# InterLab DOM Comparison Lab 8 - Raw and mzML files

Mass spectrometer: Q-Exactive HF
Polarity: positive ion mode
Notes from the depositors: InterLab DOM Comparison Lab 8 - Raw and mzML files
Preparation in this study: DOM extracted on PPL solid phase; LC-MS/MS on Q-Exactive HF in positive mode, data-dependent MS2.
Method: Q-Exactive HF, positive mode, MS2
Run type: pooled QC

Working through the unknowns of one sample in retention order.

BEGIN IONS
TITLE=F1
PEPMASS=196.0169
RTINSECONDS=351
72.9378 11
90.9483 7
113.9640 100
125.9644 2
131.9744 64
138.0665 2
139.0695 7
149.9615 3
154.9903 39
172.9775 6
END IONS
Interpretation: Reads as inorganic or metal-containing ion. Estimated probability 0.80.

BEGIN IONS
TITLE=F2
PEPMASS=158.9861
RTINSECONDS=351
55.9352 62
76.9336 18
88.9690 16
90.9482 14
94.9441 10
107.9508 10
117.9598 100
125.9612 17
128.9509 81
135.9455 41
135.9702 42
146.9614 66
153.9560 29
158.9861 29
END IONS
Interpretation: Reads as inorganic or metal-containing ion. Estimated probability 0.80.

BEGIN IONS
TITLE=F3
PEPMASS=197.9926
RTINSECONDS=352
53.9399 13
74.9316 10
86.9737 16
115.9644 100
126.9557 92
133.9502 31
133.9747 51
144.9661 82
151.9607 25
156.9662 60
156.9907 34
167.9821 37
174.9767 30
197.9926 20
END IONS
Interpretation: Reads as inorganic or metal-containing ion. Estimated probability 0.80.

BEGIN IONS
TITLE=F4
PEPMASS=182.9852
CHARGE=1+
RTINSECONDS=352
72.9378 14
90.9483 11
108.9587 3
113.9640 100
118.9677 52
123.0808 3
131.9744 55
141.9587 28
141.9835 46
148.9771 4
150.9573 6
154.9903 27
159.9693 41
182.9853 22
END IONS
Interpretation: Reads as inorganic or metal-containing ion. Estimated probability 0.80.

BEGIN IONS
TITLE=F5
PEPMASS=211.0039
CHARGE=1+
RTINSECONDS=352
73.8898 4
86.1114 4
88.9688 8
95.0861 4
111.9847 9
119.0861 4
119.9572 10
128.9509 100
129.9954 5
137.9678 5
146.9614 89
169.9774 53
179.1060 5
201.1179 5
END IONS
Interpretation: Reads as inorganic or metal-containing ion. Estimated probability 0.80.

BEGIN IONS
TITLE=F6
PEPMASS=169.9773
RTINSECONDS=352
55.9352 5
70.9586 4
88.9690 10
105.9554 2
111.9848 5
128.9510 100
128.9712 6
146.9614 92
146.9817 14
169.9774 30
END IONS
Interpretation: Reads as inorganic or metal-containing ion. Estimated probability 0.80.

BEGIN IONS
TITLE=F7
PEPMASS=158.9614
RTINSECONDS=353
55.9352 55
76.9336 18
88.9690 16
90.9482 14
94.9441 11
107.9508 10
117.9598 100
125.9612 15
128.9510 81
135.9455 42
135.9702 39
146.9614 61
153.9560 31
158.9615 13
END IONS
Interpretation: Reads as inorganic or metal-containing ion. Estimated probability 0.80.

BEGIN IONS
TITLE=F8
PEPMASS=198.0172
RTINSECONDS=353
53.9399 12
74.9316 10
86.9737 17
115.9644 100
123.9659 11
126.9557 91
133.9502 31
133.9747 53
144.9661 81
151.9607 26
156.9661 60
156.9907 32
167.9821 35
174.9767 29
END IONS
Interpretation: Reads as inorganic or metal-containing ion. Estimated probability 0.80.

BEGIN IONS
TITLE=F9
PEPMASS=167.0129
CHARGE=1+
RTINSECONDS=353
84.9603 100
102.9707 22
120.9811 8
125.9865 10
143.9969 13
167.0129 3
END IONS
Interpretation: Reads as inorganic or metal-containing ion. Estimated probability 0.80.

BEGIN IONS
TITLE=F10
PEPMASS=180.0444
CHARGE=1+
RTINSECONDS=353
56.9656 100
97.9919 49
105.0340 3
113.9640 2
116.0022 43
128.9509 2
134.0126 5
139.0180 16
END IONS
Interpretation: Reads as calcium adduct ion (CaC6H10N3O+). Estimated probability 0.94.

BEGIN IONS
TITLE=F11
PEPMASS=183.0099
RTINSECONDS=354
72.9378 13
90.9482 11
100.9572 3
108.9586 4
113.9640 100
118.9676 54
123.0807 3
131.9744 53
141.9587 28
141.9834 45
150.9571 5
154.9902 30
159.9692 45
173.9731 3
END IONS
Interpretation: Reads as inorganic or metal-containing ion. Estimated probability 0.80.

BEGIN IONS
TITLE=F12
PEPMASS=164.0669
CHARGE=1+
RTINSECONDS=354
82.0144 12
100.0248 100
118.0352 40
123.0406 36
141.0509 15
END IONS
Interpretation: Reads as magnesium adduct ion (MgC6H10N3O+). Estimated probability 0.56.

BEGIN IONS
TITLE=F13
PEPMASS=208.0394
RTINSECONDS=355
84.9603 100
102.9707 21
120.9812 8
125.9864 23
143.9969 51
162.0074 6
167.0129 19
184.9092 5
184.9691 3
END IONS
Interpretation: Reads as calcium adduct ion (CaC7H10N3O2+). Estimated probability 0.80.

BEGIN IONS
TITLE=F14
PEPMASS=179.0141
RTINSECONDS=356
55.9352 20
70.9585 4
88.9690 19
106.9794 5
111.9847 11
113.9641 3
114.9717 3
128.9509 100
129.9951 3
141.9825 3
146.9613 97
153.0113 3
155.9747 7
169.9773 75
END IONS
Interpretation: Reads as inorganic or metal-containing ion. Estimated probability 0.80.

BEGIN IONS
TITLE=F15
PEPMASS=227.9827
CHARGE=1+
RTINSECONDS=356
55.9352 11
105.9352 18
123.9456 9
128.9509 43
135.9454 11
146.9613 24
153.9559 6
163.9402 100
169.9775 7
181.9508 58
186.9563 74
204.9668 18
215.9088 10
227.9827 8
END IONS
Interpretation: Reads as inorganic or metal-containing ion. Estimated probability 0.80.

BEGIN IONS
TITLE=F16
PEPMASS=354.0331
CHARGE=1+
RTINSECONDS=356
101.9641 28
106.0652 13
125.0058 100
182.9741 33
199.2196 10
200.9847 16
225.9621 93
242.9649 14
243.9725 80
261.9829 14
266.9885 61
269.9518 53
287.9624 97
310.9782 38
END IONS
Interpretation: Reads as inorganic or metal-containing ion. Estimated probability 0.80.

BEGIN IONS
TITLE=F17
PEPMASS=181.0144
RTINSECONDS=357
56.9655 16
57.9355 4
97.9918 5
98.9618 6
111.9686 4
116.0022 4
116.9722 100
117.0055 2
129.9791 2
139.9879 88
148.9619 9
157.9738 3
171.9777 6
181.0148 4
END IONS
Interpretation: Reads as inorganic or metal-containing ion. Estimated probability 0.80.

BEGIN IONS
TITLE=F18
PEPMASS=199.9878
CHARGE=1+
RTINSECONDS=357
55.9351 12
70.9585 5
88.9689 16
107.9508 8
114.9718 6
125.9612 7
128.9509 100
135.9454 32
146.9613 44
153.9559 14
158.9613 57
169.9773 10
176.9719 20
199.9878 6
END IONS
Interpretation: Reads as inorganic or metal-containing ion. Estimated probability 0.80.

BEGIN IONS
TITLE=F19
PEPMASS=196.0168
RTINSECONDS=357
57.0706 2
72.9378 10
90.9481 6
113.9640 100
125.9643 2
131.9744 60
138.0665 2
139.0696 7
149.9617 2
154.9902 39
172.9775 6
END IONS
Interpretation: Reads as inorganic or metal-containing ion. Estimated probability 0.80.

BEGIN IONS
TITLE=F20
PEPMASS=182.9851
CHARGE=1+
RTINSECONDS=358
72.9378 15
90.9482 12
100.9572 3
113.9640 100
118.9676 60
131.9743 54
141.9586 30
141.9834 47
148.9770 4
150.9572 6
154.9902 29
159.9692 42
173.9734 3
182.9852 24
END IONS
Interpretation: Reads as inorganic or metal-containing ion. Estimated probability 0.80.

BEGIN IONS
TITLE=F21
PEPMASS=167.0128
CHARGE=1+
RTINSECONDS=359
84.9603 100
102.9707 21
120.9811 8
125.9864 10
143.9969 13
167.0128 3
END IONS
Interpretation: Reads as inorganic or metal-containing ion. Estimated probability 0.80.

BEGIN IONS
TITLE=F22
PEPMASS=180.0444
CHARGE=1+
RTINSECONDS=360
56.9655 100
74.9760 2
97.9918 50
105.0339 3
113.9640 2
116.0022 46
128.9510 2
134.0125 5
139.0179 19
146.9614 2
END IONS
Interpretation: Reads as calcium adduct ion (CaC6H10N3O+). Estimated probability 0.94.

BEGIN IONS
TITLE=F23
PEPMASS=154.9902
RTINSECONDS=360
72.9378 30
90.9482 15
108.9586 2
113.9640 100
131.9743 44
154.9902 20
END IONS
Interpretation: Reads as inorganic or metal-containing ion. Estimated probability 0.80.

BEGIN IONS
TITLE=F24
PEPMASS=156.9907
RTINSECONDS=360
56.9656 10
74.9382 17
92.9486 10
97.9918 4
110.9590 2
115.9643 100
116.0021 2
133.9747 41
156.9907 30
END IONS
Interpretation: Reads as inorganic or metal-containing ion. Estimated probability 0.80.

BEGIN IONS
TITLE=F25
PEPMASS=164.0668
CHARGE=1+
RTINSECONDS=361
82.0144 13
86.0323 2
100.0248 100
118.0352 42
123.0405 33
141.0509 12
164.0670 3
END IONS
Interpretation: Reads as magnesium adduct ion (MgC6H10N3O+). Estimated probability 0.56.

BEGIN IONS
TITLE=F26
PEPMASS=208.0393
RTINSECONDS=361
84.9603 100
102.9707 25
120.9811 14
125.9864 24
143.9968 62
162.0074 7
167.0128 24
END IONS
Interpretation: Reads as calcium adduct ion (CaC7H10N3O2+). Estimated probability 0.80.

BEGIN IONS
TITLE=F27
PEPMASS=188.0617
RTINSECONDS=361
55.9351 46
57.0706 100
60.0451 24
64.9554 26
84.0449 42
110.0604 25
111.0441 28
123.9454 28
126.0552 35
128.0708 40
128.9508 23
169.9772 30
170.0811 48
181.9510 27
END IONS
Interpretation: Unassigned.

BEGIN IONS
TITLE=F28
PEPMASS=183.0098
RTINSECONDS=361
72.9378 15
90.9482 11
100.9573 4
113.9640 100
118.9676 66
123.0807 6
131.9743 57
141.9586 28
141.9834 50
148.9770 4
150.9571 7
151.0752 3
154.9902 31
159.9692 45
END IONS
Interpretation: Reads as inorganic or metal-containing ion. Estimated probability 0.80.

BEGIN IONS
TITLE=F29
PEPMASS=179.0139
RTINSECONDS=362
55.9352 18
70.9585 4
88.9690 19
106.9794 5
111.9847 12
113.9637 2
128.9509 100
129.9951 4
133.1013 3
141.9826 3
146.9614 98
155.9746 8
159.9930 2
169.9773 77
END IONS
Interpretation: Reads as inorganic or metal-containing ion. Estimated probability 0.80.
